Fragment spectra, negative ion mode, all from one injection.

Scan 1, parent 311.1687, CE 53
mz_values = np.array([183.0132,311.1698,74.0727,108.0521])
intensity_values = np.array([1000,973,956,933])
Ion formula C17H27O3S-; adduct and structure open. This scan alone may not settle the call. It comes off at 1966 s.

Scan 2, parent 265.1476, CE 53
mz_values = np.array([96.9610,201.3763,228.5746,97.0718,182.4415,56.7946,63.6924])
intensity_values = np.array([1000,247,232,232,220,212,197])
Tentative composition C12H25O4S-. This scan alone may not settle the call. Some main peaks are unassigned, so the spectrum may be mixed. It comes off at 1948 s.

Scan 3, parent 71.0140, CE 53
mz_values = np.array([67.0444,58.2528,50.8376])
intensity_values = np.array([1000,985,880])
Tentative composition C3H3O2-. Another ion of the same compound would help confirm this. Some main peaks are unassigned, so the spectrum may be mixed. It comes off at 1949 s.

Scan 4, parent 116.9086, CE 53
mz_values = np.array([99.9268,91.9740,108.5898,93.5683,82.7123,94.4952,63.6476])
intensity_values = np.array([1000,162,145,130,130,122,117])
Likely inorganic or metal-containing ion. This scan alone may not settle the call. The spectrum may be mixed. It comes off at 1962 s.

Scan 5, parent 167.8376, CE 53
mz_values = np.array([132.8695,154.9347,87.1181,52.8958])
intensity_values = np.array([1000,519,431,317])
Likely inorganic or metal-containing ion. It comes off at 1963 s.

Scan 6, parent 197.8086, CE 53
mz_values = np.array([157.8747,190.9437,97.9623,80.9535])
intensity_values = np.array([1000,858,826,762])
Likely inorganic or metal-containing ion. It comes off at 1952 s.

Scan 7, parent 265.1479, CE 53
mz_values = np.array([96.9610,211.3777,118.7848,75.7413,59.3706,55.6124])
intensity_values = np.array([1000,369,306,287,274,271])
Tentative composition C12H25O4S-. This scan alone may not settle the call. Some main peaks are unassigned, so the spectrum may be mixed. It comes off at 1973 s.

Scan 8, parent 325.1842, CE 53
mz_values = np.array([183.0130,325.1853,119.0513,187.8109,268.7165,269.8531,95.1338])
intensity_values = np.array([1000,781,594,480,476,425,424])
Tentative composition C18H29O3S-. This scan alone may not settle the call. It comes off at 1956 s.

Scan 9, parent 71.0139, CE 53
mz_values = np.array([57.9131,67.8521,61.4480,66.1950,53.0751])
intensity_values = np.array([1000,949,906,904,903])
Tentative composition C3H3O2-. Another ion of the same compound would help confirm this. Some main peaks are unassigned, so the spectrum may be mixed. It comes off at 1977 s.

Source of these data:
Organism: Rattus norvegicus
Instrument: Thermo Q Exactive Orbitrap
Time: 3 weeks treatment
Health: control (group housed)
Treatment: vehicle (saline)
Material: serum
Run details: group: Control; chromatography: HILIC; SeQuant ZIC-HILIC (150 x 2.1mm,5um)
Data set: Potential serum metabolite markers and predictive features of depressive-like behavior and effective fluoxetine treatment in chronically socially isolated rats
